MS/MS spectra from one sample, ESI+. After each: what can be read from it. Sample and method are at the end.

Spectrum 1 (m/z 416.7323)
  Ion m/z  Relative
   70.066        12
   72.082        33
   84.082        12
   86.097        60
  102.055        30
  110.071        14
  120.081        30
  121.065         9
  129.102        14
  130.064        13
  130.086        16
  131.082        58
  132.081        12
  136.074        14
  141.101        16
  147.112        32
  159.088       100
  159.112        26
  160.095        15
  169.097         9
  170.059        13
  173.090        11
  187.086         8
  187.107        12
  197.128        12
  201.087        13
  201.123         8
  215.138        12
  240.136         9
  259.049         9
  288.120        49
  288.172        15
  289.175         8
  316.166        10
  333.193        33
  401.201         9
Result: Low-mass fragments fit 147.112 C6H15N2O2+, 132.081 C9H10N+, 130.086 C6H12NO2+, 130.064 C9H8N+, 129.102 C6H13N2O+, 121.065 C8H9O+, 120.081 C8H10N+, 102.055 C4H8NO2+, 86.097 C5H12N+. Formula: undetermined. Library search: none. RT = 3.8 min

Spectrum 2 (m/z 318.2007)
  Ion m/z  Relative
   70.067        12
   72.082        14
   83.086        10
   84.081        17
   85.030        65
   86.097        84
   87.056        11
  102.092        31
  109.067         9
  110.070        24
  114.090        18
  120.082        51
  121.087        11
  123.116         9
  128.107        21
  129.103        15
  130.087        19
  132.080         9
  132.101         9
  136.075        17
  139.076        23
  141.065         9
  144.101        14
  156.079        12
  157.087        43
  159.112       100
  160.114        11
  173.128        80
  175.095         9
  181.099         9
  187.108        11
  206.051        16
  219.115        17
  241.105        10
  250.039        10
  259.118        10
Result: Best ion formula, uncertain: C14H28N3O5+. This ion alone may not settle the call. RT = 3.5 min.
Peaks:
  83.086: C6H11+
  84.081: C5H10N+
  86.097: C5H12N+
  102.092: C5H12NO+
  123.116: C9H15+
  128.107: C7H14NO+
  130.087: C6H12NO2+
  132.080: C9H10N+
  132.101: C6H14NO2+
  136.075: C8H10NO+
  139.076: C8H11O2+
  141.065: C6H9N2O2+
  144.101: C7H14NO2+
  156.079: C11H10N+
  159.112: C7H15N2O2+
  173.128: C8H17N2O2+
  175.095: C8H15O4+
  187.108: C8H15N2O3+

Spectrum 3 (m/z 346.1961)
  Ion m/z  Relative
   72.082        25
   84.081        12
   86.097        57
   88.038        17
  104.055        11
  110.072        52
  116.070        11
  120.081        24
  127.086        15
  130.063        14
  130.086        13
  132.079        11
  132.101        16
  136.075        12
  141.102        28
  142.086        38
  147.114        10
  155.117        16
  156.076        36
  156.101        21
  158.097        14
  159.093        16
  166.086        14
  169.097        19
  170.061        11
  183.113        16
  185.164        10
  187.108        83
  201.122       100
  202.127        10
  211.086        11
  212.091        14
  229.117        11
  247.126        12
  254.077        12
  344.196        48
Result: Best ion formula, uncertain: C15H28N3O6+. RT = 3.6 min.
Peaks:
  84.081: C5H10N+
  88.038: C3H6NO2+
  110.072: C5H8N3+
  116.070: C5H10NO2+
  120.081: C8H10N+
  127.086: C6H11N2O+
  130.086: C6H12NO2+
  132.101: C6H14NO2+
  136.075: C8H10NO+
  141.102: C7H13N2O+
  142.086: C7H12NO2+
  155.117: C8H15N2O+
  156.076: C6H10N3O2+
  156.101: C8H14NO2+
  166.086: C9H12NO2+
  169.097: C8H13N2O2+
  183.113: C9H15N2O2+
  185.164: C10H21N2O+
  187.108: C8H15N2O3+
  201.122: C9H17N2O3+
  212.091: C10H14NO4+
  229.117: C10H17N2O4+
Candidates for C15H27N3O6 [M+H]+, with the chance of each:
  Leu-Asp-Val, CC(C)CC(N)C(=O)NC(CC(=O)O)C(=O)NC(C(=O)O)C(C)C: 8%
  Val-Asp-Ile, CCC(C)C(NC(=O)C(CC(=O)O)NC(=O)C(N)C(C)C)C(=O)O: 5%
  Asp-Ile-Val, CCC(C)C(NC(=O)C(N)CC(=O)O)C(=O)NC(C(=O)O)C(C)C: 5%
  Asp-Leu-Val, CC(C)CC(NC(=O)C(N)CC(=O)O)C(=O)NC(C(=O)O)C(C)C: 5%
  not listed: 77%

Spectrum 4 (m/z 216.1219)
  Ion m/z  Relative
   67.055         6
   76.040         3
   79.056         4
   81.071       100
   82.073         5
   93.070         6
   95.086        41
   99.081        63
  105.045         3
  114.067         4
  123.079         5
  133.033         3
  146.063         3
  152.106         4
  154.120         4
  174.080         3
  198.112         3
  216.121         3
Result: Best ion formula, uncertain: C10H18NO4+. This spectrum alone may not be enough to confirm it. RT = 3.8 min.
Peaks:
  81.071: C6H9+
  93.070: C7H9+
  95.086: C7H11+
  99.081: C6H11O+
  216.121: precursor

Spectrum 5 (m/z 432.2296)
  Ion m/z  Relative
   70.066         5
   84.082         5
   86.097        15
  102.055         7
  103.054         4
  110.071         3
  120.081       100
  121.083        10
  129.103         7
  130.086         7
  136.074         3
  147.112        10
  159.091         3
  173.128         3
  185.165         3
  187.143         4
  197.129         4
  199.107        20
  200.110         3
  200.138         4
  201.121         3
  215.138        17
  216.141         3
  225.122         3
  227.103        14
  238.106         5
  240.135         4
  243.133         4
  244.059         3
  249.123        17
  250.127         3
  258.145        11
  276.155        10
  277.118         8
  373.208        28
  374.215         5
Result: Low-mass fragments fit 147.112 C6H15N2O2+, 129.103 C6H13N2O+, 120.081 C8H10N+, 102.055 C4H8NO2+, 86.097 C5H12N+. Formula: undetermined. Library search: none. RT = 3.7 min

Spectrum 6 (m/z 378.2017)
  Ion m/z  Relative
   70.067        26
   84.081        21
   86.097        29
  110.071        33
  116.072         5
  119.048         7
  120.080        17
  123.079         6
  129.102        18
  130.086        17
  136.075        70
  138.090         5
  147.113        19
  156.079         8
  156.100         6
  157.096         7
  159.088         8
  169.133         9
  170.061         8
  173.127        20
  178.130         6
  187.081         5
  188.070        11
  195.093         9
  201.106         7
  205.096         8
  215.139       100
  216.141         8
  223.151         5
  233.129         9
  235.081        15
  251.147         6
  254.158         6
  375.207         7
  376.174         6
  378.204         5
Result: [M+H]+ of C19H27N3O5; probably Tyr-Pro-Val, CC(C)C(NC(=O)C1CCCN1C(=O)C(N)Cc1ccc(O)cc1)C(=O)O or a near isomer. RT = 3.5 min.
Peaks:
  84.081: C5H10N+
  86.097: C5H12N+
  110.071: C5H8N3+
  120.080: C8H10N+
  129.102: C6H13N2O+
  130.086: C6H12NO2+
  136.075: C8H10NO+
  138.090: C8H12NO+
  147.113: C6H15N2O2+
  157.096: C7H13N2O2+
  169.133: C9H17N2O+
  173.127: C8H17N2O2+
  188.070: C11H10NO2+
  205.096: C11H13N2O2+
  215.139: C10H19N2O3+
  233.129: C13H17N2O2+
  378.204: precursor
Candidates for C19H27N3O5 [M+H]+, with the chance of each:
  Tyr-Pro-Val, CC(C)C(NC(=O)C1CCCN1C(=O)C(N)Cc1ccc(O)cc1)C(=O)O: 72%
  not listed: 28%

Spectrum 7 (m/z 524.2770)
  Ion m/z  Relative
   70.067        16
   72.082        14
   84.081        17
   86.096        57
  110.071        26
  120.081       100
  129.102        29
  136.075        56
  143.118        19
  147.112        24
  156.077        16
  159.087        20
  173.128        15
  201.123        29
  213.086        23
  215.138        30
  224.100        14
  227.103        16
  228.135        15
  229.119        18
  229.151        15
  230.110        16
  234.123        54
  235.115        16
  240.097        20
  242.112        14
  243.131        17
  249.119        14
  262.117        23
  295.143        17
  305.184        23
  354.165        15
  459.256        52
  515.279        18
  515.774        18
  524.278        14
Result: Low-mass fragments fit 147.112 C6H15N2O2+, 143.118 C7H15N2O+, 129.102 C6H13N2O+, 120.081 C8H10N+, 86.096 C5H12N+, 84.081 C5H10N+. Formula: undetermined. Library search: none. RT = 3.8 min

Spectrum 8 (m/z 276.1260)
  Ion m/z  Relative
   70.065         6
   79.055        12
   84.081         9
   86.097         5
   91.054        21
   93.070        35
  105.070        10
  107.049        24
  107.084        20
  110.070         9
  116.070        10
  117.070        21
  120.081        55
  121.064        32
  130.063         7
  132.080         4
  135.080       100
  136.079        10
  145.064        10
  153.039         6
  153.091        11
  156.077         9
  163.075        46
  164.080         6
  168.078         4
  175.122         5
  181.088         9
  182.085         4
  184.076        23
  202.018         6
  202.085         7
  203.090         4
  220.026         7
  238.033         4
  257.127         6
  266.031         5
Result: Best ion formula, uncertain: C12H22NO4S+. RT = 3.7 min.
Peaks:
  91.054: C7H7+
  93.070: C7H9+
  105.070: C8H9+
  107.049: C7H7O+
  107.084: C8H11+
  117.070: C9H9+
  121.064: C8H9O+
  135.080: C9H11O+
  145.064: C10H9O+
  153.091: C9H13O2+
  163.075: C10H11O2+

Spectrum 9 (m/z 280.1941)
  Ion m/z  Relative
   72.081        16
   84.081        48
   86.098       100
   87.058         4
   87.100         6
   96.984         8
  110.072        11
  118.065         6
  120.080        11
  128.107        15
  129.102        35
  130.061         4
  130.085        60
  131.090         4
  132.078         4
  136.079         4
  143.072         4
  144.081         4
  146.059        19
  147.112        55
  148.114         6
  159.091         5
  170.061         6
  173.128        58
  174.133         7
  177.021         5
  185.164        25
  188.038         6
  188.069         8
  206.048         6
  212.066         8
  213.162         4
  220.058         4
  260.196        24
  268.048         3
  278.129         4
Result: Low-mass fragments fit 72.081 C4H10N+. Formula: undetermined. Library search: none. RT = 3.6 min

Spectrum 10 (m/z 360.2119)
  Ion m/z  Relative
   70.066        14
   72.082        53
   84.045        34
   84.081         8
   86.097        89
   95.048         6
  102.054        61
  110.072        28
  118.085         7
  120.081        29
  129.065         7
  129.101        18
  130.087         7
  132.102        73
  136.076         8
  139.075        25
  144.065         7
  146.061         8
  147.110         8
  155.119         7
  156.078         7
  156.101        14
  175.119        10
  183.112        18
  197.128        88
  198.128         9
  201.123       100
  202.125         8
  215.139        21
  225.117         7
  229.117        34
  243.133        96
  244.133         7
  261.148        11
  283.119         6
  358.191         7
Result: [M+H]+ of C16H29N3O6; a weak lead is Glu-Leu-Val, CC(C)CC(NC(=O)C(N)CCC(=O)O)C(=O)NC(C(=O)O)C(C)C or something close to it. RT = 3.6 min.
Peaks:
  84.045: C4H6NO+
  84.081: C5H10N+
  86.097: C5H12N+
  102.054: C4H8NO2+
  110.072: C5H8N3+
  120.081: C8H10N+
  129.065: C5H9N2O2+
  129.101: C6H13N2O+
  130.087: C6H12NO2+
  132.102: C6H14NO2+
  136.076: C8H10NO+
  139.075: C8H11O2+
  144.065: C6H10NO3+
  156.101: C8H14NO2+
  183.112: C9H15N2O2+
  197.128: C10H17N2O2+
  198.128: C14H16N+
  201.123: C9H17N2O3+
  215.139: C10H19N2O3+
  229.117: C10H17N2O4+
  243.133: C11H19N2O4+
  244.133: C15H18NO2+
Candidates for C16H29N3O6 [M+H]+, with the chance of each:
  Val-Glu-Leu, CC(C)CC(NC(=O)C(CCC(=O)O)NC(=O)C(N)C(C)C)C(=O)O: 11%
  Glu-Leu-Val, CC(C)CC(NC(=O)C(N)CCC(=O)O)C(=O)NC(C(=O)O)C(C)C: 6%
  Val-Glu-Ile, CCC(C)C(NC(=O)C(CCC(=O)O)NC(=O)C(N)C(C)C)C(=O)O: 6%
  Glu-Val-Leu, CC(C)CC(NC(=O)C(NC(=O)C(N)CCC(=O)O)C(C)C)C(=O)O: 4%
  Glu-Ile-Val, CCC(C)C(NC(=O)C(N)CCC(=O)O)C(=O)NC(C(=O)O)C(C)C: 3%
  not listed: 70%

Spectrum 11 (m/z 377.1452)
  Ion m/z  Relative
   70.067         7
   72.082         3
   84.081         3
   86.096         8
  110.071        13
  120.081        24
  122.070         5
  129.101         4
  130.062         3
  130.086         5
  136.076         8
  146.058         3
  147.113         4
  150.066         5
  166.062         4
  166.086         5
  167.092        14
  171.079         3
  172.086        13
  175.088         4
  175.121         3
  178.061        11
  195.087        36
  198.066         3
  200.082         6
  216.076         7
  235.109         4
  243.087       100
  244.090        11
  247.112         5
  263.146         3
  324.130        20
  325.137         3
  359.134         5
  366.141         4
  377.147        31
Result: Likely Riboflavin, Cc1cc2nc3c(=O)[nH]c(=O)nc-3n(CC(O)C(O)C(O)CO)c2cc1C (C17H20N4O6, [M+H]+). Class: Pteridines and derivatives. RT = 3.7 min.
Peaks:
  86.096: C5H12N+
  110.071: C5H8N3+
  120.081: C8H10N+
  122.070: C6H8N3+
  130.086: C6H12NO2+
  136.076: C8H10NO+
  150.066: C7H8N3O+
  166.062: C7H8N3O2+
  166.086: C9H12NO2+
  167.092: C7H11N4O+
  172.086: C10H10N3+
  178.061: C8H8N3O2+
  195.087: C8H11N4O2+
  200.082: C11H10N3O+
  216.076: C11H10N3O2+
  243.087: C12H11N4O2+ (piece *n1c2nc(=O)[nH]c(=O)c-2nc2cc(C)c(C)cc21)
  324.130: C15H20N2O6+•
  359.134: C17H19N4O5+ loss of H2O
  377.147: precursor
Candidates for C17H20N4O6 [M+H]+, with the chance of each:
  Riboflavin, Cc1cc2nc3c(=O)[nH]c(=O)nc-3n(CC(O)C(O)C(O)CO)c2cc1C: 73%
  Cc1cc2nc(-c3nnco3)c(=O)n(CC(O)C(O)C(O)CO)c2cc1C: 7%
  Cc1cc2nc3[nH]c(=O)n(CC(O)C(O)C(O)CO)c(=O)c3nc2cc1C: 6%
  Cc1cccc2c1nc1c(=O)n(C)c(=O)nc-1n2CC(O)C(O)C(O)CO: 3%
  not listed: 11%

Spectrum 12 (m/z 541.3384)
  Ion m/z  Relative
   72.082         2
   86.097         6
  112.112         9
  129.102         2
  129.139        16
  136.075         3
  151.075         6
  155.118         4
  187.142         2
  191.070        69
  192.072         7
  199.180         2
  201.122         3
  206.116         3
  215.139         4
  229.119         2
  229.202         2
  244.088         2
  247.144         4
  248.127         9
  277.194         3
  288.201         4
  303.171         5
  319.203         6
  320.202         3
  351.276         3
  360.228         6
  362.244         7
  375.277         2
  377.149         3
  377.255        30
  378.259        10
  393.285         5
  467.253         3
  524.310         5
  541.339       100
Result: Ion C30H45N4O5+, likely [M+H]+ of C30H44N4O5; structure open. RT = 3.6 min.
Peaks:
  86.097: C5H12N+
  112.112: C7H14N+
  129.139: C7H17N2+
  136.075: C8H10NO+
  151.075: C9H11O2+
  155.118: C8H15N2O+
  191.070: C11H11O3+
  201.122: C9H17N2O3+
  215.139: C10H19N2O3+
  247.144: C14H19N2O2+
  248.127: C14H18NO3+
  277.194: C21H25+
  303.171: C17H23N2O3+
  351.276: C19H35N4O2+
  360.228: C20H30N3O3+
  362.244: C20H32N3O3+
  377.255: C20H33N4O3+
  393.285: C21H37N4O3+
  467.253: C27H35N2O5+ loss of C3H10N2
  524.310: C30H42N3O5+ loss of NH3
  541.339: precursor

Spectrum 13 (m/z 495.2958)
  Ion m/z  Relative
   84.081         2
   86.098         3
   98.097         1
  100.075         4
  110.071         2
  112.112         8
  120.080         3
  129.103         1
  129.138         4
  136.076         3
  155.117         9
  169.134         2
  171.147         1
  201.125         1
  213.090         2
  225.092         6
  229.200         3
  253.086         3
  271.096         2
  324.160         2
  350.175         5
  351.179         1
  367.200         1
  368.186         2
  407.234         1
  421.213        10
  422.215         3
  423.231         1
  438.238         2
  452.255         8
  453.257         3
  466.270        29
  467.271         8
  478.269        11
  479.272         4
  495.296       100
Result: Ion C28H39N4O4+, likely [M+H]+ of C28H38N4O4; structure open. Class: Macrolactams. RT = 3.6 min.
Peaks:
  84.081: C5H10N+
  100.075: C5H10NO+
  110.071: C5H8N3+
  112.112: C7H14N+
  120.080: C8H10N+
  129.103: C6H13N2O+
  129.138: C7H17N2+
  136.076: C8H10NO+
  155.117: C8H15N2O+
  213.090: C14H13O2+
  225.092: C15H13O2+
  229.200: C11H25N4O+
  253.086: C16H13O3+
  324.160: C20H22NO3+
  350.175: C22H24NO3+
  367.200: C22H27N2O3+
  368.186: C22H26NO4+
  421.213: C25H29N2O4+ loss of C3H10N2
  438.238: C25H32N3O4+ loss of C3H7N
  452.255: C26H34N3O4+ loss of C2H5N
  466.270: C27H36N3O4+ loss of CH3N
  478.269: C28H36N3O4+ loss of NH3
  495.296: precursor
Candidates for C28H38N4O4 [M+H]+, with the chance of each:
  O=C1CC2NCCCNCCCCN(CCCN1)C(=O)CCc1ccc(O)c(c1)Oc1ccc2cc1 (in silico): 17%
  not listed: 83%

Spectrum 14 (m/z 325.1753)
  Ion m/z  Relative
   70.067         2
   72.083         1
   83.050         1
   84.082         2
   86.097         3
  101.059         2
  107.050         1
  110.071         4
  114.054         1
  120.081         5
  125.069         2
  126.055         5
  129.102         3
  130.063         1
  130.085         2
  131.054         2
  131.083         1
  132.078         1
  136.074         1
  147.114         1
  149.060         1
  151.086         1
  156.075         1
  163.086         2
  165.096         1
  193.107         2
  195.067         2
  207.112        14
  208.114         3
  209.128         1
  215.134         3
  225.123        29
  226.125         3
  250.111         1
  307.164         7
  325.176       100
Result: Precursor loses H2O to 307.164. Ranked ion formulas (unconfirmed): C16H25N2O5+ (score 0.89, explains 60%). The first would be C16H24N2O5 as [M+H]+. Assuming C16H25N2O5+: peaks explained: 307.164 C16H23N2O4+, 225.123 C11H17N2O3+, 207.112 C11H15N2O2+, 193.107 C8H17O5+, 163.086 C9H11N2O+, 151.086 C8H11N2O+, 149.060 C9H9O2+, 129.102 C6H13N2O+, 126.055 C6H8NO2+, 120.081 C8H10N+, 101.059 C5H9O2+. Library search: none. RT = 3.6 min

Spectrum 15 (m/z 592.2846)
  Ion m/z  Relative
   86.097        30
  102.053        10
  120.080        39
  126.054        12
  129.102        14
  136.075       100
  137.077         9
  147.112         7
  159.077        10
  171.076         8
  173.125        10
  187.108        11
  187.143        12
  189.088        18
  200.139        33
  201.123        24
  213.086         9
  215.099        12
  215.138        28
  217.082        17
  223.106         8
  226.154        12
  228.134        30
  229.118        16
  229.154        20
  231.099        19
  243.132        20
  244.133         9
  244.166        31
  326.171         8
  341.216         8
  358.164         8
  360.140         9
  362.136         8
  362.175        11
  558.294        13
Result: Precursor loses H2S to 558.294. Low-mass fragments fit 171.076 C7H11N2O3+, 147.112 C6H15N2O2+, 136.075 C8H10NO+, 120.080 C8H10N+, 86.097 C5H12N+. Formula: undetermined. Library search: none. RT = 3.7 min

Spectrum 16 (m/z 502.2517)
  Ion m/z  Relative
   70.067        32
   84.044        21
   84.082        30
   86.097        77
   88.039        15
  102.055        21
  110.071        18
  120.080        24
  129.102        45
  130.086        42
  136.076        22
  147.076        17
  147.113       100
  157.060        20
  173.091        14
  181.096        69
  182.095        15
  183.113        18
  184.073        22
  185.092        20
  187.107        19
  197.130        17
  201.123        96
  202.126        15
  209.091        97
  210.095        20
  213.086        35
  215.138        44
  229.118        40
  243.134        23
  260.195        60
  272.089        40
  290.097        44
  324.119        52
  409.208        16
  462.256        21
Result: Low-mass fragments fit 173.091 C7H13N2O3+, 157.060 C6H9N2O3+, 147.113 C6H15N2O2+, 147.076 C5H11N2O3+, 136.076 C8H10NO+, 110.071 C5H8N3+, 102.055 C4H8NO2+, 88.039 C3H6NO2+, 86.097 C5H12N+, 84.044 C4H6NO+. Formula: undetermined. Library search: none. RT = 3.6 min

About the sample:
Species: Mus musculus
Instrument: maXis
Preparation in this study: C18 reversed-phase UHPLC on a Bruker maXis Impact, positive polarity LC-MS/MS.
Study design: Mouse samples analysed by C18 reversed-phase LC-MS/MS in 96-well plate format as part of a SEED project.
Sample: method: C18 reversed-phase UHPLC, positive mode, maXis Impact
Study: SEED - select analysis files
Tags: SEED
